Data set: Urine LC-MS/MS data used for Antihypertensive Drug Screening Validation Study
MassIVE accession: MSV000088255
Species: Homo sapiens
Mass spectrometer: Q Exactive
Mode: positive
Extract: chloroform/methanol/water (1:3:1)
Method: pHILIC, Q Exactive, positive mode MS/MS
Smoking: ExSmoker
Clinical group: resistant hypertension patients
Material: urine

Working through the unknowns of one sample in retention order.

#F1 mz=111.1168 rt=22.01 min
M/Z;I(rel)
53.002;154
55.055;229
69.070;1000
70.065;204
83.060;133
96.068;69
Fragments with one fitting formula: 69.070 C5H9+, 55.055 C4H7+.

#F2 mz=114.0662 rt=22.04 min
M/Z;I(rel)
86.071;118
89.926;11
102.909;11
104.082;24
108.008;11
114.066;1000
Fragments with one fitting formula: 86.071 C3H8N3+.

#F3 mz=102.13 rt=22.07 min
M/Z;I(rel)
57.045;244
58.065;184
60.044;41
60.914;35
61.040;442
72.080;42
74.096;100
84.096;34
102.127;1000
Unassigned.

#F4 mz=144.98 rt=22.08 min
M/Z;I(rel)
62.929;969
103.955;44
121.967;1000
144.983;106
Likely inorganic or metal-containing ion.

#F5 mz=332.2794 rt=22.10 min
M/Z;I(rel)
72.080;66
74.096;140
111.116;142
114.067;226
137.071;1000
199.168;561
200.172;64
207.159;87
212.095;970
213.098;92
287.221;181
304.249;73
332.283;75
Fragments with one fitting formula: 114.067 C4H8N3O+, 74.096 C4H12N+, 72.080 C4H10N+.

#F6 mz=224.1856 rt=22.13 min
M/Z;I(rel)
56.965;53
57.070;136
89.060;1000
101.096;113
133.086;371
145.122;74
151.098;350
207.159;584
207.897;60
Fragments with one fitting formula: 151.098 C7H11N4+.

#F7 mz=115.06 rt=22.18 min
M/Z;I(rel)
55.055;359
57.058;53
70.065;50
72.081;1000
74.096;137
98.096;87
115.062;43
Fragments with one fitting formula: 55.055 C4H7+.

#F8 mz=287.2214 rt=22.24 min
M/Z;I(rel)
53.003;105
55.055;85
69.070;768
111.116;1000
Fragments with one fitting formula: 69.070 C5H9+, 55.055 C4H7+.

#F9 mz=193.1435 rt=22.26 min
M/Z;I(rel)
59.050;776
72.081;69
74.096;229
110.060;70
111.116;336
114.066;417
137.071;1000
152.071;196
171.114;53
Fragments with one fitting formula: 74.096 C4H12N+, 72.081 C4H10N+, 59.050 C3H7O+.

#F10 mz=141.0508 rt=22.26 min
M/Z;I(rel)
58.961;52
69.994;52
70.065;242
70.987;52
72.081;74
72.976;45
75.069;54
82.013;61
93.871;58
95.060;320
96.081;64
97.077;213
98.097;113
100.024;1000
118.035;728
Probably not a sample metabolite as such: magnesium adduct ion, MgC4H9N2O2+. This scan alone may not settle the call.

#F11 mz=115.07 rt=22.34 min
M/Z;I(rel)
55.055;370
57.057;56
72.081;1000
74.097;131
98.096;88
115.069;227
No annotation.

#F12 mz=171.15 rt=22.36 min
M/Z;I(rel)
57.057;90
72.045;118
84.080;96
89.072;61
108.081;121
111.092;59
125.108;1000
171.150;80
Fragments with one fitting formula: 125.108 C7H13N2+, 111.092 C6H11N2+, 89.072 C3H9N2O+, 72.045 C3H6NO+.

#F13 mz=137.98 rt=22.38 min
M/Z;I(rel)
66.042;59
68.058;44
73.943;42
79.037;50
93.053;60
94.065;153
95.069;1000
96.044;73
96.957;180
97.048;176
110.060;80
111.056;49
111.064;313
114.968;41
No annotation.

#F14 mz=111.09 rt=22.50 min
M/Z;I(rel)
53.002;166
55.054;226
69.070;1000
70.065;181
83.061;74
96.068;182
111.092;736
Fragments with one fitting formula: 83.061 C4H7N2+, 70.065 C4H8N+, 69.070 C5H9+, 55.054 C4H7+. Possible markers: 70.065 (proline immonium).

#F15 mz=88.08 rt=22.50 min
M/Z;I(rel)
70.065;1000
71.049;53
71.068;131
Unassigned.

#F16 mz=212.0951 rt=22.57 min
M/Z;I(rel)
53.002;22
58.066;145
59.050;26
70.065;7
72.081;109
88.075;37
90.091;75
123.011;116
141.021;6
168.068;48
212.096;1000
Fragments with one fitting formula: 90.091 C4H12NO+, 88.075 C4H10NO+, 72.081 C4H10N+, 59.050 C3H7O+, 58.066 C3H8N+.
